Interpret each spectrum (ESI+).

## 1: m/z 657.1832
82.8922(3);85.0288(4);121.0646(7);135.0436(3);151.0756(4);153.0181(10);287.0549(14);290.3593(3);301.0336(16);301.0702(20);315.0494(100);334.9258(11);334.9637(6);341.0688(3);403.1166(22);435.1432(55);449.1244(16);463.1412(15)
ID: Ion formula probably C32H33O15+. This scan alone may not settle the call. Confidence 0.79. It comes off at 6.2 min.
Fragment ions: m/z 463.1412 C26H23O8+ | m/z 449.1244 C25H21O8+ | m/z 435.1432 C25H23O7+ | m/z 403.1166 C24H19O6+ | m/z 315.0494 C16H11O7+ | m/z 301.0702 C16H13O6+ | m/z 301.0336 C15H9O7+ | m/z 287.0549 C15H11O6+ | m/z 153.0181 C7H5O4+ | m/z 151.0756 C9H11O2+ | m/z 121.0646 C8H9O+ | m/z 85.0288 C4H5O2+

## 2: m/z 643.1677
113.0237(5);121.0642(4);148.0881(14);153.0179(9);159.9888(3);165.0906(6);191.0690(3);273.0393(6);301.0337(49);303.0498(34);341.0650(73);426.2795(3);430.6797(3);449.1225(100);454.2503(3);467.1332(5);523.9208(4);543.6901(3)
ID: Ion C31H31O15+, likely [M+H]+ of C31H30O15; structure open. Confidence 0.87. It comes off at 5.9 min.
Fragment ions: m/z 467.1332 C25H23O9+ | m/z 449.1225 C25H21O8+ | m/z 341.0650 C18H13O7+ | m/z 303.0498 C15H11O7+ | m/z 301.0337 C15H9O7+ | m/z 273.0393 C14H9O6+ | m/z 165.0906 C10H13O2+ | m/z 153.0179 C7H5O4+ | m/z 148.0881 C10H12O+• | m/z 121.0642 C8H9O+ | m/z 113.0237 C5H5O3+

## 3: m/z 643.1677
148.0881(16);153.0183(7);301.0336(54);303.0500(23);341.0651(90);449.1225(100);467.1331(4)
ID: Ion C31H31O15+, likely [M+H]+ of C31H30O15; structure open. Confidence 0.87. It comes off at 5.9 min.
Fragment ions: m/z 449.1225 C25H21O8+ | m/z 341.0651 C18H13O7+ | m/z 303.0500 C15H11O7+ | m/z 301.0336 C15H9O7+ | m/z 153.0183 C7H5O4+ | m/z 148.0881 C10H12O+•

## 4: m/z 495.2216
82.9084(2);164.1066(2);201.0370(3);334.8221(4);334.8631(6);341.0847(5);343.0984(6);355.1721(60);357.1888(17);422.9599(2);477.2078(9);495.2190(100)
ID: Ion C23H36NaO10+, likely [M+Na]+ of C23H36O10; structure open. Confidence 0.71. It comes off at 5.8 min.
Fragment ions: m/z 495.2190 C23H36NaO10+ precursor | m/z 477.2078 C23H34NaO9+ | m/z 357.1888 C16H30NaO7+ | m/z 355.1721 C16H28NaO7+ | m/z 341.0847 C13H18NaO9+ | m/z 201.0370 C6H10NaO6+

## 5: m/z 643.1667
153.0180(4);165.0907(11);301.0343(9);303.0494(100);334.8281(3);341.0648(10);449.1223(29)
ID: Ion C31H31O15+, likely [M+H]+ of C31H30O15; structure open. Confidence 0.89. It comes off at 5.8 min.
Fragment ions: m/z 449.1223 C25H21O8+ | m/z 341.0648 C18H13O7+ | m/z 303.0494 C15H11O7+ | m/z 301.0343 C15H9O7+ | m/z 165.0907 C10H13O2+

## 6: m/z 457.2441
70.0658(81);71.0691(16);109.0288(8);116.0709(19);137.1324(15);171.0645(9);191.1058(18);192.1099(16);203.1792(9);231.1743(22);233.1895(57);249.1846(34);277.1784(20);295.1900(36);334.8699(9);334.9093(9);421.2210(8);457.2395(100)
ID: Ion formula probably C26H34NO6+. The selected precursor is its M+1 isotope peak. Confidence 0.53. It comes off at 6.0 min.

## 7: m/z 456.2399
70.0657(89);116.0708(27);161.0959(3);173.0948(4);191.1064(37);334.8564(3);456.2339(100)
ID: Small ions: 116.0708 C5H10NO2+, 70.0657 C4H8N+. Possible markers: 70.0657 (proline immonium). No confident formula. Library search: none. It comes off at 6.0 min.

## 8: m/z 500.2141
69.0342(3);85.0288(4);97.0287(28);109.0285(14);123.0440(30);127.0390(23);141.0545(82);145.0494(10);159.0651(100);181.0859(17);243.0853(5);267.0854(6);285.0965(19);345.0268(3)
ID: Ion formula probably C23H34NO11+. This scan alone may not settle the call. Confidence 0.66. It comes off at 5.9 min.
Fragment ions: m/z 285.0965 C13H17O7+ | m/z 267.0854 C13H15O6+ | m/z 243.0853 C11H15O6+ | m/z 181.0859 C10H13O3+ | m/z 159.0651 C7H11O4+ | m/z 145.0494 C6H9O4+ | m/z 141.0545 C7H9O3+ | m/z 127.0390 C6H7O3+ | m/z 123.0440 C7H7O2+ | m/z 109.0285 C6H5O2+ | m/z 97.0287 C5H5O2+ | m/z 85.0288 C4H5O2+

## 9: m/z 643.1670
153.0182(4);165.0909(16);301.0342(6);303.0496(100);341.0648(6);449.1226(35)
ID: Ion C31H31O15+, likely [M+H]+ of C31H30O15; structure open. Confidence 0.90. It comes off at 5.8 min.
Fragment ions: m/z 449.1226 C25H21O8+ | m/z 341.0648 C18H13O7+ | m/z 303.0496 C15H11O7+ | m/z 301.0342 C15H9O7+ | m/z 165.0909 C10H13O2+

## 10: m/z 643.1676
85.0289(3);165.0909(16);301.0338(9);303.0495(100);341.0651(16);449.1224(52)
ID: Ion C31H31O15+, likely [M+H]+ of C31H30O15; structure open. Confidence 0.90. It comes off at 5.8 min.
Fragment ions: m/z 449.1224 C25H21O8+ | m/z 341.0651 C18H13O7+ | m/z 303.0495 C15H11O7+ | m/z 301.0338 C15H9O7+ | m/z 165.0909 C10H13O2+

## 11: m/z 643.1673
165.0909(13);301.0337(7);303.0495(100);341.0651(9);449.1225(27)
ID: Ion C31H31O15+, likely [M+H]+ of C31H30O15; structure open. Confidence 0.90. It comes off at 5.8 min.
Fragment ions: m/z 449.1225 C25H21O8+ | m/z 341.0651 C18H13O7+ | m/z 303.0495 C15H11O7+ | m/z 301.0337 C15H9O7+ | m/z 165.0909 C10H13O2+

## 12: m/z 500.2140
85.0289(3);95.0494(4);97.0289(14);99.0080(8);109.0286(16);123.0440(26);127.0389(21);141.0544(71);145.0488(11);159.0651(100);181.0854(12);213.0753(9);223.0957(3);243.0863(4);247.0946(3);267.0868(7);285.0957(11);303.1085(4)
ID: Ion formula probably C23H34NO11+. This scan alone may not settle the call. Confidence 0.81. It comes off at 5.8 min.
Fragment ions: m/z 303.1085 C13H19O8+ | m/z 285.0957 C13H17O7+ | m/z 267.0868 C13H15O6+ | m/z 243.0863 C11H15O6+ | m/z 213.0753 C10H13O5+ | m/z 181.0854 C10H13O3+ | m/z 159.0651 C7H11O4+ | m/z 145.0488 C6H9O4+ | m/z 141.0544 C7H9O3+ | m/z 127.0389 C6H7O3+ | m/z 123.0440 C7H7O2+ | m/z 109.0286 C6H5O2+ | m/z 99.0080 C4H3O3+ | m/z 97.0289 C5H5O2+

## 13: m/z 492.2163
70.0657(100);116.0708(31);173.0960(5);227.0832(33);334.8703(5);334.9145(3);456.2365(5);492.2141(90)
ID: Small ions: 116.0708 C5H10NO2+, 70.0657 C4H8N+. Possible markers: 70.0657 (proline immonium). Ranked ion formulas (unconfirmed): C24H34N3O6S+ (score 0.17, explains 69%); C25H35NO7P+ (score 0.11, explains 73%). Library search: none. It comes off at 6.0 min.

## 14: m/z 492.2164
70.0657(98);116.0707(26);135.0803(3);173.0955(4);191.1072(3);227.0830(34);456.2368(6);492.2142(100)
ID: Small ions: 116.0707 C5H10NO2+, 70.0657 C4H8N+. Possible markers: 70.0657 (proline immonium). Ranked ion formulas (unconfirmed): C25H35NO7P+ (score 0.09, explains 88%). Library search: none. It comes off at 6.0 min.

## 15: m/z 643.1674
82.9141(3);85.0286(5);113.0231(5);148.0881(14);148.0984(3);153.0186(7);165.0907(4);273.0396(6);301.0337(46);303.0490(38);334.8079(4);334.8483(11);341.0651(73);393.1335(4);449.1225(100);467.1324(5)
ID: Ion C31H31O15+, likely [M+H]+ of C31H30O15; structure open. Confidence 0.87. It comes off at 5.9 min.
Fragment ions: m/z 467.1324 C25H23O9+ | m/z 449.1225 C25H21O8+ | m/z 341.0651 C18H13O7+ | m/z 303.0490 C15H11O7+ | m/z 301.0337 C15H9O7+ | m/z 273.0396 C14H9O6+ | m/z 153.0186 C7H5O4+ | m/z 148.0881 C10H12O+• | m/z 113.0231 C5H5O3+ | m/z 85.0286 C4H5O2+

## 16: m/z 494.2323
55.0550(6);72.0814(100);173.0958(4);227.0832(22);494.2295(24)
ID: Small ions: 72.0814 C4H10N+, 55.0550 C4H7+. Ranked ion formulas (unconfirmed): C24H36N3O6S+ (score 0.16, explains 87%). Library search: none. It comes off at 6.1 min.

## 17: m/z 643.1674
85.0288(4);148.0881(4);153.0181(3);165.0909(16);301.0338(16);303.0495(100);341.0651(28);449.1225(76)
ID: Ion C31H31O15+, likely [M+H]+ of C31H30O15; structure open. Confidence 0.86. It comes off at 5.8 min.
Fragment ions: m/z 449.1225 C25H21O8+ | m/z 341.0651 C18H13O7+ | m/z 303.0495 C15H11O7+ | m/z 301.0338 C15H9O7+ | m/z 165.0909 C10H13O2+ | m/z 85.0288 C4H5O2+

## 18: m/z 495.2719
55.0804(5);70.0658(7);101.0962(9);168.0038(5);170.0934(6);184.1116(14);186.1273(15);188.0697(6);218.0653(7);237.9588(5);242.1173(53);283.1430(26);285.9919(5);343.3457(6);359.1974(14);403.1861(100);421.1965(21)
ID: Small ions: 101.0962 C6H13O+, 70.0658 C4H8N+. No confident formula. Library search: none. It comes off at 5.9 min.

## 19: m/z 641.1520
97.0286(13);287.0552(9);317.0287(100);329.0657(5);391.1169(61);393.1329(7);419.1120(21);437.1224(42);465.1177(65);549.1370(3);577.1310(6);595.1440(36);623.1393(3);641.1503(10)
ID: Ranked ion formulas (unconfirmed): C31H29O15+ (score 0.88, explains 92%). The first would be C31H28O15 as [M+H]+. Assuming C31H29O15+: fragments: 595.1440 C30H27O13+, 465.1177 C25H21O9+, 437.1224 C24H21O8+, 419.1120 C24H19O7+, 393.1329 C23H21O6+, 391.1169 C23H19O6+, 329.0657 C17H13O7+, 317.0287 C15H9O8+, 287.0552 C15H11O6+, 97.0286 C5H5O2+. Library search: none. It comes off at 5.8 min.

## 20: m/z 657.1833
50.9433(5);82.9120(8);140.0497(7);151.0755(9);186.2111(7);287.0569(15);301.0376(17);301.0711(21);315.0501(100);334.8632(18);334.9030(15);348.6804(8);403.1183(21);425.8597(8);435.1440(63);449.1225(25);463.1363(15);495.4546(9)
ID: Ion formula probably C32H33O15+. This scan alone may not settle the call. Confidence 0.80. It comes off at 6.0 min.
Fragment ions: m/z 449.1225 C25H21O8+ | m/z 435.1440 C25H23O7+ | m/z 403.1183 C24H19O6+ | m/z 315.0501 C16H11O7+ | m/z 301.0711 C16H13O6+ | m/z 151.0755 C9H11O2+

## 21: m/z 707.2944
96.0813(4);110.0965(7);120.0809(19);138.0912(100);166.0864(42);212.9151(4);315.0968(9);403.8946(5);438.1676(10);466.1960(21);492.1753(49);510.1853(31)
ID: Small ions: 120.0809 C8H10N+, 110.0965 C7H12N+. Possible markers: 120.0809 (phenylalanine immonium). No confident formula. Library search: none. It comes off at 6.2 min.

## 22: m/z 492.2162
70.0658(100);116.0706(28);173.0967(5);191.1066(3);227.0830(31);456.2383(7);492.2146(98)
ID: Small ions: 116.0706 C5H10NO2+, 70.0658 C4H8N+. Possible markers: 70.0658 (proline immonium). No confident formula. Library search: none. It comes off at 6.0 min.

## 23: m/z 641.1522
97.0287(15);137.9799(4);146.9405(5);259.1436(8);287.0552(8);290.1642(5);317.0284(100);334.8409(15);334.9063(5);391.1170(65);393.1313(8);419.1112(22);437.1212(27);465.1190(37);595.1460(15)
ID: Mass differences fit CH2O2 to 595.1460, C6H8O6 to 465.1190. Small ions: 97.0287 C5H5O2+. Ranked ion formulas (unconfirmed): C26H36NaO13P2+ (score 0.33, explains 94%). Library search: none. It comes off at 5.8 min.

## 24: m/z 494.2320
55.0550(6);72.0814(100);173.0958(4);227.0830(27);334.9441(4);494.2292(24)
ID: Small ions: 72.0814 C4H10N+, 55.0550 C4H7+. Ranked ion formulas (unconfirmed): C24H36N3O6S+ (score 0.13, explains 70%). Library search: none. It comes off at 6.1 min.

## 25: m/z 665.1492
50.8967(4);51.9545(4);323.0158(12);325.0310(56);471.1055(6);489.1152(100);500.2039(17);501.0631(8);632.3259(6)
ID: Ion C31H30NaO15+, likely [M+Na]+ of C31H30O15; structure open. Another ion of the same compound would help confirm this. Confidence 0.81. It comes off at 5.8 min.
Fragment ions: m/z 501.0631 C21H18NaO13+ | m/z 489.1152 C25H22NaO9+ | m/z 325.0310 C15H10NaO7+ | m/z 323.0158 C15H8NaO7+

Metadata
Source: Anethum foeniculum
Acquired on: Orbitrap Fusion
Material: flower
Setting: botanical garden, adult live plants
Dataset: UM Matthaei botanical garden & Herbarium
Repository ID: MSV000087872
